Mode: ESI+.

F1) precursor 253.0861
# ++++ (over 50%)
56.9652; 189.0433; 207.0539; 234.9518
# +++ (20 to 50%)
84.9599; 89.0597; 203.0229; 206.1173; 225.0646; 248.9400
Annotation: Fragments with one fitting formula: 89.0597 C4H9O2+. It comes off at 1.7 min.

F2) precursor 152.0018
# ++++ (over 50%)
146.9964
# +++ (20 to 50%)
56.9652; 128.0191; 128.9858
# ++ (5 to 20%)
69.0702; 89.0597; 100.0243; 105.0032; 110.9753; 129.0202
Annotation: Likely metal adduct ion. Confidence 0.70. It comes off at 1.7 min.

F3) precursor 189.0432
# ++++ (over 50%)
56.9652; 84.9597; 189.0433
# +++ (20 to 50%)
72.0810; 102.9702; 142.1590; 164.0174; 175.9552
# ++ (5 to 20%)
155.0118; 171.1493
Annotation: Reads as calcium adduct ion (CaC6H13O4+). Confidence 0.57. It comes off at 1.7 min.

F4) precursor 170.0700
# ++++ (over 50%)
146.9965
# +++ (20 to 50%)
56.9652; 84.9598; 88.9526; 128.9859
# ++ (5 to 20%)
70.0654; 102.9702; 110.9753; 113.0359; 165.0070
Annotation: Unassigned. It comes off at 1.7 min.

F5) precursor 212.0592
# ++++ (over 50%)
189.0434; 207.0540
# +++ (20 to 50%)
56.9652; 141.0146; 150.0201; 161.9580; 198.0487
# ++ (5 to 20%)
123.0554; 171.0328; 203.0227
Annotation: Fragments with one fitting formula: 123.0554 C6H7N2O+. It comes off at 1.7 min.

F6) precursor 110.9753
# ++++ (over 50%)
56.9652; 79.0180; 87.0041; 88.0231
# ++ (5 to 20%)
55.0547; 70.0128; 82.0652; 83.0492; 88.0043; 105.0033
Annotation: Unknown. It comes off at 1.7 min.

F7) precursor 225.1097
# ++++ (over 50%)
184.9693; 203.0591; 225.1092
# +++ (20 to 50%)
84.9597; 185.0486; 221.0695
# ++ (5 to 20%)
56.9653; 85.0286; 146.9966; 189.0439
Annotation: Ion formula probably C10H18NaO4+. The call may need more than this one scan. Some main peaks are unassigned, so the spectrum may be mixed. It comes off at 1.7 min.

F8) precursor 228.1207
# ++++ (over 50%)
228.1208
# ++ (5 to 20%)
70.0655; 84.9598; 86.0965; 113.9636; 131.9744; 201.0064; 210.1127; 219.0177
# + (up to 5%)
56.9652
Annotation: Composition C9H19NNaO4+; not identified further. Another ion of the same compound would help confirm this. It comes off at 1.7 min.

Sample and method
Species: Homo sapiens
Mass spectrometer: Q Exactive
Study design: Untargeted metabolomics of stool from healthy participants, part of a study of eating behavior development.
Material: stool
Extract: ethanol-water (9:1)
Clinical group: healthy
Method: C18 RP-UHPLC, Q Exactive, positive mode
Project: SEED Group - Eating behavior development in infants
